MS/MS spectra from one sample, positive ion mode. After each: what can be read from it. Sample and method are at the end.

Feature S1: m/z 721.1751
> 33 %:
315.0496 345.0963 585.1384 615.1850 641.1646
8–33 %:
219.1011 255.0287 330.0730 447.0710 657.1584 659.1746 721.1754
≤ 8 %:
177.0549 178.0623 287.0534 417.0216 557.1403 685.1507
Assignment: Likely formula C36H32O16 ([M+H]+, ion C36H33O16+). CE 27.5.
Assigned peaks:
  177.0549 C10H9O3+
  219.1011 C13H15O3+
  315.0496 C16H11O7+
  330.0730 C17H14O7+•
  345.0963 C18H17O7+
  447.0710 C24H15O9+
  585.1384 C32H25O11+
  615.1850 C34H31O11+
  641.1646 C35H29O12+ (loss of CH4O4)
  657.1584 C35H29O13+ (loss of CH2O2 + H2O)
  659.1746 C35H31O13+ (loss of CH2O3)
  721.1754 precursor

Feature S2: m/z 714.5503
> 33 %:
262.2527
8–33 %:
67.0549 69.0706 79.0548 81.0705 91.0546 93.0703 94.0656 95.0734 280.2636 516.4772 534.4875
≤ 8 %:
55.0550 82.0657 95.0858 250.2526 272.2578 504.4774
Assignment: Tentatively the lipid HexCer 34:2;O3 (C40H75NO9, [M+H]+). CE 27.5.
Assigned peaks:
  55.0550 C4H7+
  67.0549 C5H7+
  69.0706 C5H9+
  79.0548 C6H7+
  81.0705 C6H9+
  82.0657 C5H8N+
  91.0546 C7H7+
  93.0703 C7H9+
  94.0656 C6H8N+
  95.0858 C7H11+
  250.2526 C17H32N+
  262.2527 C18H32N+
  272.2578 C16H34NO2+
  280.2636 C18H34NO+
  504.4774 C33H62NO2+
  516.4772 C34H62NO2+
  534.4875 C34H64NO3+

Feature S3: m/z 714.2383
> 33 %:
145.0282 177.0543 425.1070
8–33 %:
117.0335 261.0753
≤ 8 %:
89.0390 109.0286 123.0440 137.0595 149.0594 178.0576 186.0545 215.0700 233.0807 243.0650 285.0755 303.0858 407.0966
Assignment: Likely formula C35H36O15 ([M+NH4]+, ion C35H40NO15+). CE 27.5.
Assigned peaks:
  89.0390 C7H5+
  117.0335 C8H5O+
  137.0595 C8H9O2+
  145.0282 C9H5O2+
  149.0594 C9H9O2+
  177.0543 C10H9O3+
  261.0753 C14H13O5+
  285.0755 C16H13O5+
  303.0858 C16H15O6+
  407.0966 C19H19O10+
  425.1070 C19H21O11+

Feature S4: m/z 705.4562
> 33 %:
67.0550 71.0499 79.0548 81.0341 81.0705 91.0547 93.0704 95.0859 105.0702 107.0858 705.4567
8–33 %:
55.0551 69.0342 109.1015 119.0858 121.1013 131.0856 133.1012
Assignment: By mass alone: 133.1012 C10H13+, 131.0856 C10H11+, 121.1013 C9H13+, 119.0858 C9H11+, 109.1015 C8H13+, 107.0858 C8H11+, 105.0702 C8H9+, 95.0859 C7H11+, 93.0704 C7H9+, 91.0547 C7H7+. Commonly read as 91.0547 (benzyl or tropylium), though other structures fit. No formula scored well. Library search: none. CE 27.5.

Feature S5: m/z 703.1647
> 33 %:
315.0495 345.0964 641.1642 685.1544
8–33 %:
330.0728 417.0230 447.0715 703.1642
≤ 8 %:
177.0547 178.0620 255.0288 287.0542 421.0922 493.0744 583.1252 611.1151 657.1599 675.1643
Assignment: Likely formula C36H30O15 ([M+H]+, ion C36H31O15+). CE 27.5.
Assigned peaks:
  177.0547 C10H9O3+
  287.0542 C15H11O6+
  315.0495 C16H11O7+
  330.0728 C17H14O7+•
  345.0964 C18H17O7+
  421.0922 C23H17O8+
  447.0715 C24H15O9+
  583.1252 C32H23O11+
  641.1642 C35H29O12+ (loss of CH2O3)
  657.1599 C35H29O13+ (loss of CH2O2)
  685.1544 C36H29O14+ (loss of H2O)
  703.1642 precursor

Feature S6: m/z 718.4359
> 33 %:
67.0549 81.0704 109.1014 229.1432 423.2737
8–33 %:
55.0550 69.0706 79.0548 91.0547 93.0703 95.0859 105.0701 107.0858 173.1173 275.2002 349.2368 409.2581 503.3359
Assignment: Likely formula C36H60O13 ([M+NH4]+, ion C36H64NO13+). CE 27.5.
Assigned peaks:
  55.0550 C4H7+
  67.0549 C5H7+
  69.0706 C5H9+
  79.0548 C6H7+
  81.0704 C6H9+
  91.0547 C7H7+
  93.0703 C7H9+
  95.0859 C7H11+
  105.0701 C8H9+
  107.0858 C8H11+
  109.1014 C8H13+
  173.1173 C9H17O3+
  229.1432 C12H21O4+
  275.2002 C18H27O2+
  349.2368 C21H33O4+
  409.2581 C23H37O6+
  423.2737 C24H39O6+

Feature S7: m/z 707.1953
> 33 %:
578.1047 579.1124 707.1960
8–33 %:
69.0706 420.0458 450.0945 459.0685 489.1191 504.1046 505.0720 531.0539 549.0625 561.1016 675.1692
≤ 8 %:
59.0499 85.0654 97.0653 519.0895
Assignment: Mass differences fit CH4O to 675.1692. By mass alone: 97.0653 C6H9O+, 85.0654 C5H9O+. No formula scored well. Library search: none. CE 27.5.

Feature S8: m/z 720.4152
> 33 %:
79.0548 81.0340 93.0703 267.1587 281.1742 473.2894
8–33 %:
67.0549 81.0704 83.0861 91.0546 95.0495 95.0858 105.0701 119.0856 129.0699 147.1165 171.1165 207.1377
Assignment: Best ion formula, uncertain: C35H62NO14+. CE 27.5.
Assigned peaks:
  67.0549 C5H7+
  79.0548 C6H7+
  81.0340 C5H5O+
  81.0704 C6H9+
  83.0861 C6H11+
  91.0546 C7H7+
  93.0703 C7H9+
  95.0495 C6H7O+
  95.0858 C7H11+
  105.0701 C8H9+
  119.0856 C9H11+
  129.0699 C10H9+
  147.1165 C11H15+
  171.1165 C13H15+
  207.1377 C13H19O2+
  267.1587 C15H23O4+
  281.1742 C16H25O4+

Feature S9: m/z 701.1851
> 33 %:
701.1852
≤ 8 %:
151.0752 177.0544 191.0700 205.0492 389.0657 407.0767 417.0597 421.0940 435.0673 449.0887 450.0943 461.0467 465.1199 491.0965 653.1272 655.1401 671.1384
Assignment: Ranked ion formulas (unconfirmed): C29H37N2O16S+ (score 0.23, explains 96%). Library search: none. CE 27.5.

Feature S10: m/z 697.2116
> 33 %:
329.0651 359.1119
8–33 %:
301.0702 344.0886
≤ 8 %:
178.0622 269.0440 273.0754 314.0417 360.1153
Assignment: Best ion formula, uncertain: C35H37O15+. CE 27.5.
Assigned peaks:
  269.0440 C15H9O5+
  301.0702 C16H13O6+
  329.0651 C17H13O7+
  344.0886 C18H16O7+•
  359.1119 C19H19O7+

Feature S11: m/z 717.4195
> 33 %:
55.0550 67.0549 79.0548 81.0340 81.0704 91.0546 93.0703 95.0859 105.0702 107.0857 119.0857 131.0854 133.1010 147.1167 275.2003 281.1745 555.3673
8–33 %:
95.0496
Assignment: Mass differences fit C6H10O5 to 555.3673. By mass alone: 147.1167 C11H15+, 133.1010 C10H13+, 131.0854 C10H11+, 119.0857 C9H11+, 107.0857 C8H11+, 105.0702 C8H9+, 95.0859 C7H11+, 95.0496 C6H7O+, 93.0703 C7H9+, 91.0546 C7H7+, 81.0704 C6H9+, 81.0340 C5H5O+. Commonly read as 91.0546 (benzyl or tropylium), though other structures fit. No formula scored well. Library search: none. CE 27.5.

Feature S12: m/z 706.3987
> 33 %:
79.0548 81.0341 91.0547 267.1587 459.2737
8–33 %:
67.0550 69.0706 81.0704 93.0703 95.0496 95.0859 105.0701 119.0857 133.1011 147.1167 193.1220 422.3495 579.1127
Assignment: Likely formula C34H56O14 ([M+NH4]+, ion C34H60NO14+). CE 27.5.
Assigned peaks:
  67.0550 C5H7+
  69.0706 C5H9+
  79.0548 C6H7+
  81.0341 C5H5O+
  81.0704 C6H9+
  91.0547 C7H7+
  93.0703 C7H9+
  95.0496 C6H7O+
  95.0859 C7H11+
  105.0701 C8H9+
  119.0857 C9H11+
  133.1011 C10H13+
  147.1167 C11H15+
  193.1220 C12H17O2+
  267.1587 C15H23O4+

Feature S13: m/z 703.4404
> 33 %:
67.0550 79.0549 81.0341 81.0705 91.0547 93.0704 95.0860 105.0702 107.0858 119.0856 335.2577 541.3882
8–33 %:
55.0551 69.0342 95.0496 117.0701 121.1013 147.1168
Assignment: Mass differences fit C6H10O5 to 541.3882. By mass alone: 147.1168 C11H15+, 121.1013 C9H13+, 119.0856 C9H11+, 117.0701 C9H9+, 107.0858 C8H11+, 105.0702 C8H9+, 95.0860 C7H11+, 95.0496 C6H7O+, 93.0704 C7H9+, 91.0547 C7H7+. Commonly read as 91.0547 (benzyl or tropylium), though other structures fit. No formula scored well. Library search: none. CE 27.5.

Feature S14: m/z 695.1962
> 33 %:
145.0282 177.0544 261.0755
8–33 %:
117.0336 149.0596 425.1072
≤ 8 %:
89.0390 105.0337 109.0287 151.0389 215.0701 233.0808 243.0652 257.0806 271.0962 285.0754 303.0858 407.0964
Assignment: Best ion formula, uncertain: C35H35O15+. CE 27.5.
Assigned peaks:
  89.0390 C7H5+
  109.0287 C6H5O2+
  117.0336 C8H5O+
  145.0282 C9H5O2+
  149.0596 C9H9O2+
  151.0389 C8H7O3+
  177.0544 C10H9O3+
  215.0701 C13H11O3+
  261.0755 C14H13O5+
  271.0962 C16H15O4+
  285.0754 C16H13O5+
  303.0858 C16H15O6+
  407.0964 C19H19O10+
  425.1072 C19H21O11+

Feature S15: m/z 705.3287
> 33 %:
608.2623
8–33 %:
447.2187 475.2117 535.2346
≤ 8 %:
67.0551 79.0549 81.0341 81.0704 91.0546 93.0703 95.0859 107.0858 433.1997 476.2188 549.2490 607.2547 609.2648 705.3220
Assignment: By mass alone: 93.0703 C7H9+, 81.0704 C6H9+. No formula scored well. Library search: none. CE 27.5.

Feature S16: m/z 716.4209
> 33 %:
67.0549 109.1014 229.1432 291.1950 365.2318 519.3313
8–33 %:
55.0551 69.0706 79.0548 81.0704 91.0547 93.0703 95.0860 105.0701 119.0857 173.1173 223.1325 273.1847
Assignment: Best ion formula, uncertain: C36H62NO13+. CE 27.5.
Assigned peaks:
  55.0551 C4H7+
  67.0549 C5H7+
  69.0706 C5H9+
  79.0548 C6H7+
  81.0704 C6H9+
  91.0547 C7H7+
  93.0703 C7H9+
  95.0860 C7H11+
  105.0701 C8H9+
  109.1014 C8H13+
  119.0857 C9H11+
  173.1173 C9H17O3+
  223.1325 C13H19O3+
  229.1432 C12H21O4+
  273.1847 C18H25O2+
  291.1950 C18H27O3+
  365.2318 C21H33O5+
  519.3313 C30H47O7+

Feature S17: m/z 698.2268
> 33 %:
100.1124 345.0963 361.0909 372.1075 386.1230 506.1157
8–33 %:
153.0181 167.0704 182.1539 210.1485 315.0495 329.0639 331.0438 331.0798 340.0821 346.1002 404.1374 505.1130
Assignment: By mass alone: 167.0704 C9H11O3+, 100.1124 C6H14N+. No formula scored well. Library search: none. CE 27.5.

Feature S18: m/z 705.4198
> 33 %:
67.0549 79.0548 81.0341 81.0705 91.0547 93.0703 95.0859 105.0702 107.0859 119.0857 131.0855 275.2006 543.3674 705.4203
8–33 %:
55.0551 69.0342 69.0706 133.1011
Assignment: Mass differences fit C6H10O5 to 543.3674. By mass alone: 133.1011 C10H13+, 131.0855 C10H11+, 119.0857 C9H11+, 107.0859 C8H11+, 105.0702 C8H9+, 95.0859 C7H11+, 93.0703 C7H9+, 91.0547 C7H7+. Commonly read as 91.0547 (benzyl or tropylium), though other structures fit. No formula scored well. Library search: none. CE 27.5.

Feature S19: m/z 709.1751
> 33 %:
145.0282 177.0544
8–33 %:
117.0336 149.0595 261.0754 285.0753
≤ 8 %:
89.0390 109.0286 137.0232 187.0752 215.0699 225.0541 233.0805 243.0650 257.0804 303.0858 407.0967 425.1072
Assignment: Best ion formula, uncertain: C35H33O16+. CE 27.5.
Assigned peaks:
  89.0390 C7H5+
  109.0286 C6H5O2+
  117.0336 C8H5O+
  145.0282 C9H5O2+
  149.0595 C9H9O2+
  177.0544 C10H9O3+
  215.0699 C13H11O3+
  233.0805 C13H13O4+
  243.0650 C14H11O4+
  257.0804 C15H13O4+
  261.0754 C14H13O5+
  285.0753 C16H13O5+
  303.0858 C16H15O6+
  407.0967 C19H19O10+
  425.1072 C19H21O11+

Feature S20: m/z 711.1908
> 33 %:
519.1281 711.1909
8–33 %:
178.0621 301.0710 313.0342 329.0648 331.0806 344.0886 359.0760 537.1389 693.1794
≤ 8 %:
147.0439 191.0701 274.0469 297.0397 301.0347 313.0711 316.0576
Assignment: Best ion formula, uncertain: C35H35O16+. CE 27.5.
Assigned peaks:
  147.0439 C9H7O2+
  178.0621 C10H10O3+•
  191.0701 C11H11O3+
  274.0469 C14H10O6+•
  297.0397 C16H9O6+
  301.0347 C15H9O7+
  301.0710 C16H13O6+
  313.0342 C16H9O7+
  313.0711 C17H13O6+
  316.0576 C16H12O7+•
  329.0648 C17H13O7+
  331.0806 C17H15O7+
  344.0886 C18H16O7+•
  359.0760 C18H15O8+
  519.1281 C28H23O10+
  537.1389 C28H25O11+
  693.1794 C35H33O15+ (loss of H2O)
  711.1909 precursor

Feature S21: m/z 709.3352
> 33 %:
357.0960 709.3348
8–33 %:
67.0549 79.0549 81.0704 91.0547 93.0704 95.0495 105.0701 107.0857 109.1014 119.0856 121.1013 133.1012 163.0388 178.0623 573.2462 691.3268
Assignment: Mass differences fit H2O to 691.3268. Ranked ion formulas (unconfirmed): C43H49O9+ (score 0.76, explains 90%). The first would be C43H48O9 as [M+H]+. Under C43H49O9+: fragment formulas: 691.3268 C43H47O8+, 573.2462 C34H37O8+, 357.0960 C19H17O7+, 163.0388 C9H7O3+, 133.1012 C10H13+, 121.1013 C9H13+, 119.0856 C9H11+, 109.1014 C8H13+, 107.0857 C8H11+, 105.0701 C8H9+, 95.0495 C6H7O+, 93.0704 C7H9+, 91.0547 C7H7+, 81.0704 C6H9+, 79.0549 C6H7+, 67.0549 C5H7+. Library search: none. CE 27.5.

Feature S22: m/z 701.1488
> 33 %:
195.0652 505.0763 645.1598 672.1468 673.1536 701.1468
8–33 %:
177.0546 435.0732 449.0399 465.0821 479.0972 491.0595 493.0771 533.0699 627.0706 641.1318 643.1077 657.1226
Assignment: Best ion formula, uncertain: C36H29O15+. CE 27.5.
Assigned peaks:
  177.0546 C10H9O3+
  195.0652 C10H11O4+
  465.0821 C24H17O10+
  479.0972 C25H19O10+
  491.0595 C25H15O11+
  493.0771 C25H17O11+
  505.0763 C26H17O11+
  533.0699 C27H17O12+
  643.1077 C33H23O14+ (loss of C3H6O)
  645.1598 C34H29O13+ (loss of C2O2)
  657.1226 C34H25O14+ (loss of C2H4O)
  672.1468 C35H28O14+•
  673.1536 C35H29O14+ (loss of CO)
  701.1468 precursor

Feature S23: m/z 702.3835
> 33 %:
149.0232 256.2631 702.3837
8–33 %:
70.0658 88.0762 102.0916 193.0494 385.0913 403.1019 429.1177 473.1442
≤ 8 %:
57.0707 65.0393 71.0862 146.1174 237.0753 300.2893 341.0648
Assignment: Ranked ion formulas (unconfirmed): C38H56NO11+ (score 0.77, explains 82%). The first would be C38H55NO11 as [M+H]+. Under C38H56NO11+: assigned ions: 473.1442 C24H25O10+, 429.1177 C22H21O9+, 403.1019 C20H19O9+, 385.0913 C20H17O8+, 341.0648 C18H13O7+, 300.2893 C18H38NO2+, 256.2631 C16H34NO+, 237.0753 C12H13O5+, 193.0494 C10H9O4+, 149.0232 C8H5O3+, 102.0916 C5H12NO+, 88.0762 C4H10NO+, 71.0862 C5H11+, 70.0658 C4H8N+, 65.0393 C5H5+, 57.0707 C4H9+. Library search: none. CE 27.5.

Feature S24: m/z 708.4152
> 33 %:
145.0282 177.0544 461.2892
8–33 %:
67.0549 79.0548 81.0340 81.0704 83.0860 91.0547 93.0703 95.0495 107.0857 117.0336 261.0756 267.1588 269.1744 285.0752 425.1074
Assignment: By mass alone: 107.0857 C8H11+, 95.0495 C6H7O+, 93.0703 C7H9+, 91.0547 C7H7+, 83.0860 C6H11+, 81.0704 C6H9+, 81.0340 C5H5O+, 79.0548 C6H7+. No formula scored well. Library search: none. CE 27.5.

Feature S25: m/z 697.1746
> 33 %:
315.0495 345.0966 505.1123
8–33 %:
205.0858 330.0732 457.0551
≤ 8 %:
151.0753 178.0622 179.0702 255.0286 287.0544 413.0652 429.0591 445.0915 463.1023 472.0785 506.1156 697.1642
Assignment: Ranked ion formulas (unconfirmed): C34H33O16+ (score 0.84, explains 96%). The first would be C34H32O16 as [M+H]+. Under C34H33O16+: assigned ions: 505.1123 C27H21O10+, 463.1023 C25H19O9+, 457.0551 C25H13O9+, 445.0915 C25H17O8+, 429.0591 C24H13O8+, 413.0652 C24H13O7+, 345.0966 C18H17O7+, 315.0495 C16H11O7+, 287.0544 C15H11O6+, 205.0858 C12H13O3+, 151.0753 C9H11O2+. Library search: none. CE 27.5.
